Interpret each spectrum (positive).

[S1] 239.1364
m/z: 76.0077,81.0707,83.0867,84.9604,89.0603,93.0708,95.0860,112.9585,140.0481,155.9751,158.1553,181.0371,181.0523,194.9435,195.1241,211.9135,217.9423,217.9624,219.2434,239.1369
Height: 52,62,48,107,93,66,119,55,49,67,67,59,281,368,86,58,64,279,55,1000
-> Ion formula C10H20N2NaO3+; adduct and structure open. This ion alone may not settle the call. RT 1.2 min.

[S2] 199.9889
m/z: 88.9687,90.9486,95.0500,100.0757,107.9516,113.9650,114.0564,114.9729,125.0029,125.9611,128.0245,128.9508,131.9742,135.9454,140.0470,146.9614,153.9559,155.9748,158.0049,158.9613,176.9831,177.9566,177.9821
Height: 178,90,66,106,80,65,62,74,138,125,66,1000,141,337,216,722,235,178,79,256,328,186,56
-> Likely inorganic or metal-containing ion. Estimated probability 0.80. RT 1.2 min.

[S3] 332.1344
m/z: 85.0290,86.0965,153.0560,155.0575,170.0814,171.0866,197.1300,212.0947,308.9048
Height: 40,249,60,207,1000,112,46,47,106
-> Likely formula C14H21NO8 ([M+H]+, ion C14H22NO8+). Estimated probability 0.82. RT 1.2 min.
Peak formulas, by exact mass: 170.0814 C8H12NO3+ (loss of C6H10O5); 155.0575 C7H9NO3+•; 86.0965 C5H12N+; 85.0290 C4H5O2+

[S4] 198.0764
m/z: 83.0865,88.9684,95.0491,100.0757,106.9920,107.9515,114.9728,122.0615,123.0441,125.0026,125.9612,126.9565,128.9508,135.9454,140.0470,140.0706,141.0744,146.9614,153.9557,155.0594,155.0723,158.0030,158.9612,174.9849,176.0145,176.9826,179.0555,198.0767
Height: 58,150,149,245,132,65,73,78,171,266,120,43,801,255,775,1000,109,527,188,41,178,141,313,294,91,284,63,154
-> Ion formula C9H12NO4+; adduct and structure open. A better scan would help confirm this. Some main peaks are unassigned, so the spectrum may be mixed. RT 1.3 min.

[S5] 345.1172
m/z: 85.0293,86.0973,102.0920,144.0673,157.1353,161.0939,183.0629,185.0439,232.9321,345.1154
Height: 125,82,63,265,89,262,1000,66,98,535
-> Likely formula C13H22O9 ([M+Na]+, ion C13H22NaO9+). This ion alone may not settle the call. Estimated probability 0.83. RT 1.3 min.
Peak formulas, by exact mass: 345.1154 C13H22NaO9+ (precursor); 185.0439 C8H9O5+ (loss of C5H13NaO4); 183.0629 C7H12NaO4+ (loss of C6H10O5); 161.0939 C9H14NaO+ (loss of C4H8O8); 85.0293 C4H5O2+

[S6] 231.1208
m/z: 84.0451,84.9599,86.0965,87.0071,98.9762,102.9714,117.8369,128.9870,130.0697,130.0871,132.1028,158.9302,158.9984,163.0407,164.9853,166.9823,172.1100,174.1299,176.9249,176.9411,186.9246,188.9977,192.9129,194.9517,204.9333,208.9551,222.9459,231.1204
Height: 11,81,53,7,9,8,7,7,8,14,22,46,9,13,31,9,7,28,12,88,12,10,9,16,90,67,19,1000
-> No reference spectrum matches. No confident formula. Fragments with one fitting formula: 87.0071 C3H3O3+, 86.0965 C5H12N+, 84.0451 C4H6NO+. Possible markers: 86.0965 (leucine or isoleucine immonium). RT 1.3 min.

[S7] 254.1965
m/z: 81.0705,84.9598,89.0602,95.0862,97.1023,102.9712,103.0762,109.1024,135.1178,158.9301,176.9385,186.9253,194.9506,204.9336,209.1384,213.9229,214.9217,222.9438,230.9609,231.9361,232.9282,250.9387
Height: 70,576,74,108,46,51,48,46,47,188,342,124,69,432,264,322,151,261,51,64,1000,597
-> Ion formula probably C11H28NO5+. A better scan would help confirm this. Some main peaks are unassigned, so the spectrum may be mixed. RT 1.3 min.

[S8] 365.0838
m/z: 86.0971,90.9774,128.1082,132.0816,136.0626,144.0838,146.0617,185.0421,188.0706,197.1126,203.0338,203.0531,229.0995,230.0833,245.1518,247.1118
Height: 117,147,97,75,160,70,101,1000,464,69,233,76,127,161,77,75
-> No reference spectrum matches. Candidate ion formulas, none certain: C16H18ClN4O2S+ 0.46. Fragments with one fitting formula: 132.0816 C9H10N+, 86.0971 C5H12N+. RT 1.3 min.

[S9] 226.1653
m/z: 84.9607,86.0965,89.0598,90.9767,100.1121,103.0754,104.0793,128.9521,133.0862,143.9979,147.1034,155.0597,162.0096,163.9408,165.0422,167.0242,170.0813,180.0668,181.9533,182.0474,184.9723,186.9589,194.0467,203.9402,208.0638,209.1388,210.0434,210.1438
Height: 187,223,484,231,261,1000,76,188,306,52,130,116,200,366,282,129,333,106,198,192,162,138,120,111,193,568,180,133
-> Ion formula C9H24NO5+; adduct and structure open. Some main peaks are unassigned, so the spectrum may be mixed. RT 1.3 min.

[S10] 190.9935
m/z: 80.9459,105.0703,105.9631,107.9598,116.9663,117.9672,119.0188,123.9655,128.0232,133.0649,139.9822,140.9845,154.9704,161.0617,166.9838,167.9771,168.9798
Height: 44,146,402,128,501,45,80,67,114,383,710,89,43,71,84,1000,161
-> Likely inorganic or metal-containing ion. Estimated probability 0.80. RT 1.3 min.

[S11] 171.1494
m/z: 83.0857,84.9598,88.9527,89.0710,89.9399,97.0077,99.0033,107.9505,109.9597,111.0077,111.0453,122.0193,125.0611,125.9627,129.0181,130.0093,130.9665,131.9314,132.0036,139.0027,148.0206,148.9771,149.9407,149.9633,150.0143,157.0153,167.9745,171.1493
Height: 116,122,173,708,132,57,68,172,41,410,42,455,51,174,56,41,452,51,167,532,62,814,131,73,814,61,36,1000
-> Ion formula probably C9H19N2O+. A better scan would help confirm this. Some main peaks are unassigned, so the spectrum may be mixed. RT 1.3 min.

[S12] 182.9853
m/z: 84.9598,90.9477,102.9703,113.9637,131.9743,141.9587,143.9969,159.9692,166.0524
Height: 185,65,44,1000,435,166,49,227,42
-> Likely inorganic or metal-containing ion. Estimated probability 0.80. RT 1.3 min.

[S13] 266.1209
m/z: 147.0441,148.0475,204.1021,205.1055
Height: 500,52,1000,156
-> Likely formula C14H20NO2S ([M]+, ion C14H20NO2S+). Estimated probability 0.87. RT 1.3 min.
Candidates for C14H20NO2S [M]+, with the chance of each: C[S+](C)CCCNC(=O)C=Cc1ccc(O)cc1 (in silico) (0.24); none of these (0.76)
Peak formulas, by exact mass: 204.1021 C12H14NO2+ (loss of C2H6S); 147.0441 C9H7O2+ (loss of C5H13NS)

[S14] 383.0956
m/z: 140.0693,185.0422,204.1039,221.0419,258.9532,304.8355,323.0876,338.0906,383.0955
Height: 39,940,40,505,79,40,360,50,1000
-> Likely formula C15H20O10 ([M+Na]+, ion C15H20NaO10+). Estimated probability 0.81. RT 1.3 min.
Candidates for C15H20O10 [M+Na]+, with the chance of each: Benzoic acid + 1O, 2MeO, O-Hex, COc1cc(C(=O)OC2OC(CO)C(O)C(O)C2O)cc(OC)c1O (0.07); Glucosyringic acid, COc1cc(C(=O)O)cc(OC)c1OC1OC(CO)C(O)C(O)C1O (0.05); none of these (0.88)
Peak formulas, by exact mass: 383.0955 C15H20NaO10+ (precursor); 221.0419 C9H10NaO5+ (loss of C6H10O5); 185.0422 C6H10NaO5+ (loss of C9H10O5)

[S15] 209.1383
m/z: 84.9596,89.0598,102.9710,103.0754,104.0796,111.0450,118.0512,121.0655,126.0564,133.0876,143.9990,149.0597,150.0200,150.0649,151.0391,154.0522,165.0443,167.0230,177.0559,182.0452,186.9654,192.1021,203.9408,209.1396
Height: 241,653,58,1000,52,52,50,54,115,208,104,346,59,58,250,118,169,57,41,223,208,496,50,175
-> Tentatively COCCOCCOCCOCCO (C9H20O5, [M+H]+). Some main peaks are unassigned, so the spectrum may be mixed. RT 1.3 min.

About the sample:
Source: Zea mays with Bacillus subtilis
Instrument: Q-Exactive
Preparation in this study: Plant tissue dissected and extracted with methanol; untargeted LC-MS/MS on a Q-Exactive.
Extract: methanol
Treatment: Bacillus subtilis inoculation
Material: corn plant tissue
Data set: Corn-Bacillus Interaction V
Repository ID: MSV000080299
